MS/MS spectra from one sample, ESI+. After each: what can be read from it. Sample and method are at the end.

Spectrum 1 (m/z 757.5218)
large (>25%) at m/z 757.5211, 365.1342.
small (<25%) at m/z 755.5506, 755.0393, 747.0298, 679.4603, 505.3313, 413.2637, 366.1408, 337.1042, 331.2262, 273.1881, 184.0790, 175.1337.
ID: Ion formula probably C41H75NO9P+. What was isolated is the M+1 isotope of that ion. tR 8.3 min.

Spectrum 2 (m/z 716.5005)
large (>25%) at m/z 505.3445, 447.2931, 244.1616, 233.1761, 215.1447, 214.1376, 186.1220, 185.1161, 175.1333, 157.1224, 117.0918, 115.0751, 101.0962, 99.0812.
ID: By mass alone: 117.0918 C6H13O2+, 99.0812 C6H11O+. tR 8.3 min.

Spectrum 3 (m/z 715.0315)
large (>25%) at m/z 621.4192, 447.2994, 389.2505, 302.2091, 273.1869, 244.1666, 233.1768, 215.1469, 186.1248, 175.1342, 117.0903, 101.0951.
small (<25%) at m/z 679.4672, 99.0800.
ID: Unassigned. tR 8.2 min.

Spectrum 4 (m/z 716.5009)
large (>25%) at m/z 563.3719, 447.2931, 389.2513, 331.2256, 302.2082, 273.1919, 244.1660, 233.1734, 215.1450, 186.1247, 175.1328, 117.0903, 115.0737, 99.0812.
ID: By mass alone: 99.0812 C6H11O+. tR 8.2 min.

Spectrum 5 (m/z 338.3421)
large (>25%) at m/z 338.3430 [precursor].
small (<25%) at m/z 321.3130, 303.3062 [C22H39+ loss of H2O + NH3], 254.2488 [C16H32NO+ loss of C6H12], 198.1850 [C12H24NO+ loss of C10H20], 139.1145, 135.1171 [C10H15+], 128.1065 [C7H14NO+], 114.0915 [C6H12NO+], 111.1191, 100.0774, 97.1020 [C7H13+], 83.0855 [C6H11+], 81.0701 [C6H9+].
ID: Composition C22H44NO+; not identified further. Likely class: Fatty Acyls. This scan alone may not settle the call. Estimated probability 0.97. tR 8.3 min.

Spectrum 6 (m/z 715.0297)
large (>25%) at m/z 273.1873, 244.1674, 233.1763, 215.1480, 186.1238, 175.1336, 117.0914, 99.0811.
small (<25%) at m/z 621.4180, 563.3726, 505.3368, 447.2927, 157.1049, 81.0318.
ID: By mass alone: 117.0914 C6H13O2+, 99.0811 C6H11O+. tR 8.2 min.

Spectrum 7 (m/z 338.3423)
large (>25%) at m/z 338.3429 [precursor].
small (<25%) at m/z 322.3134, 321.3144 [C22H41O+ loss of NH3], 303.3058 [C22H39+ loss of H2O + NH3], 226.2179 [C14H28NO+ loss of C8H16], 149.1338, 139.1138, 135.1163 [C10H15+], 125.0933, 121.1037, 114.0901, 111.1161 [C8H15+], 109.1034, 95.0862 [C7H11+].
ID: Probably FA 22:1 amide, C22H43NO, as [M+H]+. Estimated probability 0.78. tR 8.3 min.

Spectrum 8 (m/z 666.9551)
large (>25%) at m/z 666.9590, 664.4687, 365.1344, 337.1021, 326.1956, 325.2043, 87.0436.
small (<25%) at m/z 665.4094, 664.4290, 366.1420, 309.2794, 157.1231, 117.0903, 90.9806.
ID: By mass alone: 157.1231 C9H17O2+, 87.0436 C4H7O2+. tR 8.2 min.

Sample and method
Source: Homo sapiens
Mass spectrometer: maXis
Preparation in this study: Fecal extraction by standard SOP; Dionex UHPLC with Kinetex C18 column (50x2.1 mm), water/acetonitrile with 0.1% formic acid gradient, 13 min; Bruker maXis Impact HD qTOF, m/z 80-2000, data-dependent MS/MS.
This injection: material: feces
Dataset: Danone fermentation study
Tags: fecal, fermentation, fermented foods
Accession: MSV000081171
